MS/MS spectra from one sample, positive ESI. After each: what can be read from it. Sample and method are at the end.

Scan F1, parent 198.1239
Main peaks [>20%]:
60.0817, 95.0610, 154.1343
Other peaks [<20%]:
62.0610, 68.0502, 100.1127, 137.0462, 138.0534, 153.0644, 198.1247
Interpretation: Mass differences fit CO2 to 154.1343. Tentatively Hercynine, C[N+](C)(C)C(Cc1cnc[nH]1)C(=O)[O-] (C9H15N3O2, [M+H]+). Class: Carboxylic acids and derivatives. RT 27 s.
Ranked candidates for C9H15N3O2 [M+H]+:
  Hercynine, C[N+](C)(C)C(Cc1cnc[nH]1)C(=O)[O-]: 0.68
  other: 0.32

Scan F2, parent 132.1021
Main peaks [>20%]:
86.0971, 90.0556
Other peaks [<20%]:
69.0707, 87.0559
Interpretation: Mass differences fit C3H6 to 90.0556, CH2O2 to 86.0971. [M+H]+ of C6H13NO2; a weak lead is Leucine, CC(C)CC(N)C(=O)O or something close to it. RT 23 s.
Ranked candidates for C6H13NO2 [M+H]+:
  Leucine, CC(C)CC(N)C(=O)O: 0.55
  Isoleucine, CCC(C)C(N)C(=O)O: 0.06
  other: 0.39

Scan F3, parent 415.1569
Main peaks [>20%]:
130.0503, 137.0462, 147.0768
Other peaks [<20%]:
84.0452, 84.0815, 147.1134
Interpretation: Small ions: 147.0768 C5H11N2O3+, 130.0503 C5H8NO3+, 84.0452 C4H6NO+. Formula candidates: C15H23N6O8+ (score 0.41, explains 88%). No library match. RT 26 s.

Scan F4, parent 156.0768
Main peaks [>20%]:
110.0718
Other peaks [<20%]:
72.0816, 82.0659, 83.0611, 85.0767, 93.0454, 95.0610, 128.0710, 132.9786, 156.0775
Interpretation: Mass differences fit CH2O2 to 110.0718. Likely histidine, NC(Cc1c[nH]cn1)C(=O)O (C6H9N3O2, [M+H]+). RT 30 s.
Ranked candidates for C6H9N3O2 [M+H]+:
  histidine, NC(Cc1c[nH]cn1)C(=O)O: 0.85
  other: 0.15

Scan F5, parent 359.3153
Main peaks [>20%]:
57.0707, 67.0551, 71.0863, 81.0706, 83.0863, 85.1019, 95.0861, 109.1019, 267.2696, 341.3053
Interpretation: Small ions: 95.0861 C7H11+, 85.1019 C6H13+, 81.0706 C6H9+, 71.0863 C5H11+, 57.0707 C4H9+. No confident formula. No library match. RT 29 s.

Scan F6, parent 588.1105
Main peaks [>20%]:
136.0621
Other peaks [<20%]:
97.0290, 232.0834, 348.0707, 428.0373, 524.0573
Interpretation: Likely CCOC1OC(COP(=O)(O)OP(=O)(O)OCC2OC(n3cnc4c(N)ncnc43)C(O)C2O)C(O)C1O or a close isomer (C17H27N5O14P2, [M+H]+). RT 27 s.
Ranked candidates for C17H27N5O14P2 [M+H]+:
  CCOC1OC(COP(=O)(O)OP(=O)(O)OCC2OC(n3cnc4c(N)ncnc43)C(O)C2O)C(O)C1O: 0.70
  other: 0.30

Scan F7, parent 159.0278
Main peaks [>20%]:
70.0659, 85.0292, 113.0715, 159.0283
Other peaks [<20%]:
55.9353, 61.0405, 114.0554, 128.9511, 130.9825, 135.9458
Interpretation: Reads as inorganic or metal-containing ion. A better scan would help confirm this. RT 28 s.

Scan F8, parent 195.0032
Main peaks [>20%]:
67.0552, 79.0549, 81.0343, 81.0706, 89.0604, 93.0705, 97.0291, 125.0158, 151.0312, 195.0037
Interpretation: No confident formula. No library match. RT 24 s.

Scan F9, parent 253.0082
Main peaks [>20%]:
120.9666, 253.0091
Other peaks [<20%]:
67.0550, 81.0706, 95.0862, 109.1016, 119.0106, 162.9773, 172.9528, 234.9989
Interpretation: Mass differences fit H2O to 234.9989, C5H8O4 to 120.9666. Likely formula C5H11O8P ([M+Na]+, ion C5H11NaO8P+). RT 25 s.

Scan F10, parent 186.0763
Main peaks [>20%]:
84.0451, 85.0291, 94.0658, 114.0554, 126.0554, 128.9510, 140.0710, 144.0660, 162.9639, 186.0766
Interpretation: Mass differences fit C2H2O to 144.0660, CH2O2 to 140.0710, C2H4O2 to 126.0554. Ion formula C8H12NO4+; adduct and structure open. A better scan would help confirm this. RT 28 s.

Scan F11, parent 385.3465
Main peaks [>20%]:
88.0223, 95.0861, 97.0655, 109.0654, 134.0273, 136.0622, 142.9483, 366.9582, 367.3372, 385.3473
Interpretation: Mass differences fit H2O to 367.3372. Small ions: 109.0654 C7H9O+, 97.0655 C6H9O+, 95.0861 C7H11+. No confident formula. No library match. RT 30 s.

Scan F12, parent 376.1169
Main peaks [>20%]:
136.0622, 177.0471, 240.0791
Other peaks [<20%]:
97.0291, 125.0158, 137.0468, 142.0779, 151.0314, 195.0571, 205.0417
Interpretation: Small ions: 137.0468 C5H5N4O+, 97.0291 C5H5O2+. Formula candidates: C17H19ClN5O3+ (score 0.14, explains 100%). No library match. RT 31 s.

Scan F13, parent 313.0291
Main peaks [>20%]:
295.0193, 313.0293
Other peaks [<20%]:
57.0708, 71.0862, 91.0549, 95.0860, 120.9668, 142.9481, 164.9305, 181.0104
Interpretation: Mass differences fit H2O to 295.0193. Small ions: 95.0860 C7H11+, 91.0549 C7H7+, 71.0862 C5H11+, 57.0708 C4H9+. Formula candidates: C11H14BrN4O2+ (score 0.19, explains 70%). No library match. RT 24 s.

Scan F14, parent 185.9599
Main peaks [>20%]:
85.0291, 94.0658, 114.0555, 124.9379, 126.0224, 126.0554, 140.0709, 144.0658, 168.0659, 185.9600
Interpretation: Reads as inorganic or metal-containing ion. A better scan would help confirm this. RT 25 s.

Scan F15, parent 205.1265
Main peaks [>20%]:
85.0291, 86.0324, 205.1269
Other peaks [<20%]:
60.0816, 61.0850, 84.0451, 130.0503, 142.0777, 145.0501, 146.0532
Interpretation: Mass differences fit C3H9N to 146.0532. Ion formula C9H18NO4+; adduct and structure open. The selected precursor is its M+1 isotope peak. RT 25 s.

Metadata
Organism: Mus musculus
Mass spectrometer: Q Exactive Plus
Study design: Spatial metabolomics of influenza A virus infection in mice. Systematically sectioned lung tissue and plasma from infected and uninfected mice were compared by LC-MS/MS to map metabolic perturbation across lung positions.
Treatment: influenza A virus infection
Health: influenza
Method: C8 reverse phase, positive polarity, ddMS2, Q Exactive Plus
Latitude and longitude as deposited: 35.19 N, 97.44 W
Extract: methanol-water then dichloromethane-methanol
Material: lung tissue
Project: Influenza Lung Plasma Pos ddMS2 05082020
